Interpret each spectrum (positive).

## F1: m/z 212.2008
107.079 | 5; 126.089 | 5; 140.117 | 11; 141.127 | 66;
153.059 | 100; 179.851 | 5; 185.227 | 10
Tentative composition C13H26NO+. This scan alone may not settle the call. Much of the strong signal is not assigned to this ion. Eluted at 98 s.

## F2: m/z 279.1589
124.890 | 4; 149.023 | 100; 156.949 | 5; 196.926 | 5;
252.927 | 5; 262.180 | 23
C16H23O4+; most likely C16H22O4 as [M+H]+. No structure assigned. Eluted at 54 s.
Possible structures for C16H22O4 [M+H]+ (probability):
Dibutyl phthalate, CCCCOC(=O)c1ccccc1C(=O)OCCCC (0.30)
Diisobutyl phthalate, CC(C)COC(=O)c1ccccc1C(=O)OCC(C)C (0.11)
MEHP, CCCCC(CC)COC(=O)c1ccccc1C(=O)O (0.08)
Octyl hydrogen phthalate, CCCCCCCCOC(=O)c1ccccc1C(=O)O (0.05)
none of these (0.46)
Annotated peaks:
149.023 = C8H5O3+

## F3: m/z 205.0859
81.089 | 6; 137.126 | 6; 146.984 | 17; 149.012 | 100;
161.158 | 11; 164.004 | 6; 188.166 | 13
Likely inorganic or metal-containing ion. This scan alone may not settle the call. Eluted at 71 s.

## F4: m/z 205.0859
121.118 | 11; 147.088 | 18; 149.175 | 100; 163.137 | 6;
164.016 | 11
Likely inorganic or metal-containing ion. This scan alone may not settle the call. Eluted at 44 s.

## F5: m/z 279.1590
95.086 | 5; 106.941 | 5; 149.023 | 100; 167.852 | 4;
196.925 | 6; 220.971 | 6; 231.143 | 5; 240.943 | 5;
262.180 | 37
C16H23O4+; most likely C16H22O4 as [M+H]+. No structure assigned. Eluted at 15 s.
Possible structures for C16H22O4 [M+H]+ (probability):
Dibutyl phthalate, CCCCOC(=O)c1ccccc1C(=O)OCCCC (0.30)
Diisobutyl phthalate, CC(C)COC(=O)c1ccccc1C(=O)OCC(C)C (0.11)
MEHP, CCCCC(CC)COC(=O)c1ccccc1C(=O)O (0.08)
Octyl hydrogen phthalate, CCCCCCCCOC(=O)c1ccccc1C(=O)O (0.05)
none of these (0.46)
Annotated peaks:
149.023 = C8H5O3+
95.086 = C7H11+

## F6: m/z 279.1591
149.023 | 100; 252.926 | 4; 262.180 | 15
C16H23O4+; most likely C16H22O4 as [M+H]+. No structure assigned. This scan alone may not settle the call. Eluted at 107 s.
Possible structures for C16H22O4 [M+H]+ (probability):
Dibutyl phthalate, CCCCOC(=O)c1ccccc1C(=O)OCCCC (0.30)
Diisobutyl phthalate, CC(C)COC(=O)c1ccccc1C(=O)OCC(C)C (0.10)
MEHP, CCCCC(CC)COC(=O)c1ccccc1C(=O)O (0.07)
Octyl hydrogen phthalate, CCCCCCCCOC(=O)c1ccccc1C(=O)O (0.05)
none of these (0.48)
Annotated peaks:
149.023 = C8H5O3+

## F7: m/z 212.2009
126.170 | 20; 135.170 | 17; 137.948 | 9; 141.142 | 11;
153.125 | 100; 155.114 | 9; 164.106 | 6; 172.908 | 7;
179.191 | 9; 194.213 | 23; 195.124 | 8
Tentative composition C13H26NO+. This scan alone may not settle the call. Much of the strong signal is not assigned to this ion. Eluted at 20 s.

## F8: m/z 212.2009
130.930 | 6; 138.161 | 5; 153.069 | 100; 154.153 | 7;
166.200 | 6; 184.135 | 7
Tentative composition C13H26NO+. This scan alone may not settle the call. Much of the strong signal is not assigned to this ion. Eluted at 124 s.

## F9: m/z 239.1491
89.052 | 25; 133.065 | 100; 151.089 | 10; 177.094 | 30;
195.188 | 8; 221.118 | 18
Composition C10H23O6+; not identified further. This scan alone may not settle the call. Much of the strong signal is not assigned to this ion. Eluted at 154 s.

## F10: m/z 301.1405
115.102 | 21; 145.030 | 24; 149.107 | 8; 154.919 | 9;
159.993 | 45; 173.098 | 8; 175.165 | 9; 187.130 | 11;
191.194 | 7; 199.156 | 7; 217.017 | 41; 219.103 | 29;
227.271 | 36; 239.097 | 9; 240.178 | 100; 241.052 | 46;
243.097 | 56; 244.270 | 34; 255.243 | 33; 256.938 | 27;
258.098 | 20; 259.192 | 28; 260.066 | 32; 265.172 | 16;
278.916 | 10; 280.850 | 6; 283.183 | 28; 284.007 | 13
Composition C16H22NaO4+; not identified further. Another ion of the same compound would help confirm this. Much of the strong signal is not assigned to this ion. Eluted at 128 s.

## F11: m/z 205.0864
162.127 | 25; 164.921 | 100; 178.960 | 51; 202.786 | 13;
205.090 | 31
Likely inorganic or metal-containing ion. This scan alone may not settle the call. Eluted at 3 s.

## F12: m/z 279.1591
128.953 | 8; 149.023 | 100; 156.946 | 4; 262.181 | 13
C16H23O4+; most likely C16H22O4 as [M+H]+. No structure assigned. This scan alone may not settle the call. Eluted at 183 s.
Possible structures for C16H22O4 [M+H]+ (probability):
Dibutyl phthalate, CCCCOC(=O)c1ccccc1C(=O)OCCCC (0.29)
Diisobutyl phthalate, CC(C)COC(=O)c1ccccc1C(=O)OCC(C)C (0.09)
MEHP, CCCCC(CC)COC(=O)c1ccccc1C(=O)O (0.06)
Octyl hydrogen phthalate, CCCCCCCCOC(=O)c1ccccc1C(=O)O (0.04)
none of these (0.52)
Annotated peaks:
149.023 = C8H5O3+

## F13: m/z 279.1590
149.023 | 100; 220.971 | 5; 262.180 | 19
C16H23O4+; most likely C16H22O4 as [M+H]+. No structure assigned. Likely class: Benzene and substituted derivatives. This scan alone may not settle the call. Eluted at 81 s.
Possible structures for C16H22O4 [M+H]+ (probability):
Dibutyl phthalate, CCCCOC(=O)c1ccccc1C(=O)OCCCC (0.22)
Diisobutyl phthalate, CC(C)COC(=O)c1ccccc1C(=O)OCC(C)C (0.04)
Octyl hydrogen phthalate, CCCCCCCCOC(=O)c1ccccc1C(=O)O (0.04)
none of these (0.70)
Annotated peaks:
149.023 = C8H5O3+

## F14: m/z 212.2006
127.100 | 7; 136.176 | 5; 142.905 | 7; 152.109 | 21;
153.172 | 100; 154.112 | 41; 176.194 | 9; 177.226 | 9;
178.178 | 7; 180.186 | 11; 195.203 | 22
Tentative composition C13H26NO+. This scan alone may not settle the call. Much of the strong signal is not assigned to this ion. Eluted at 151 s.

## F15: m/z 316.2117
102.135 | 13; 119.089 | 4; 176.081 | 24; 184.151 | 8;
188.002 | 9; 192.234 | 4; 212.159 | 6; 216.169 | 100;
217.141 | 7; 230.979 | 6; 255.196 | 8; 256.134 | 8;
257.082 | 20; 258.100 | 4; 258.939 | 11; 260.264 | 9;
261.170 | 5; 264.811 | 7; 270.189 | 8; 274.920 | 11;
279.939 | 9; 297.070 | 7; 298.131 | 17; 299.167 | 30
Tentative composition C16H30NO5+. This scan alone may not settle the call. Much of the strong signal is not assigned to this ion. Eluted at 193 s.

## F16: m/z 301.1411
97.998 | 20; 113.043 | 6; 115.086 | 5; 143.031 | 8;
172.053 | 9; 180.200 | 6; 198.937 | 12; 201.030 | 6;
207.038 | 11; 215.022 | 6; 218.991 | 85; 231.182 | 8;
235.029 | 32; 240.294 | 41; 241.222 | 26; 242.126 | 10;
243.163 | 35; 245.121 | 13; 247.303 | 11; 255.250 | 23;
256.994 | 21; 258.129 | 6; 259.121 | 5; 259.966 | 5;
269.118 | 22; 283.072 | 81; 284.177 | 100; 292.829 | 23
Tentative composition C16H22NaO4+. Another ion of the same compound would help confirm this. Much of the strong signal is not assigned to this ion. Eluted at 153 s.

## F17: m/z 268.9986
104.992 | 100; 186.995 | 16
Reads as salt cluster ion (C6H9O6Na4+). This scan alone may not settle the call. Eluted at 167 s.

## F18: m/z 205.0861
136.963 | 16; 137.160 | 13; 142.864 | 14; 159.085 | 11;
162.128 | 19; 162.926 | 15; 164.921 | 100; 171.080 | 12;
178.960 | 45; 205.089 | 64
Likely inorganic or metal-containing ion. Eluted at 178 s.

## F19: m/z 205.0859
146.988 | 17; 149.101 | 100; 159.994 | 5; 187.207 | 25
Likely inorganic or metal-containing ion. This scan alone may not settle the call. Eluted at 110 s.

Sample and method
Organism or sample type: Homo sapiens
Acquired on: LTQ Orbitrap Velos
Study design: Lipidomics of human cell lines to see how Zika virus infection changes host lipids, especially sphingolipids. Huh7 cells were mock or Zika infected for 24 and 48 h, HEK293T cells expressed ZIKV NS4B versus empty vector, and Huh7 cells were treated with sphingolipid synthesis inhibitors versus vehicle.
Material: cultured cells (lipid extract)
Strain: Huh7 cell line
Time: 24 h post infection
Treatment: mock infection
Method: positive ion mode lipidomics, LC-MS/MS
Title: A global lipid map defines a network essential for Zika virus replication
Tags: lipidomics, Zika virus
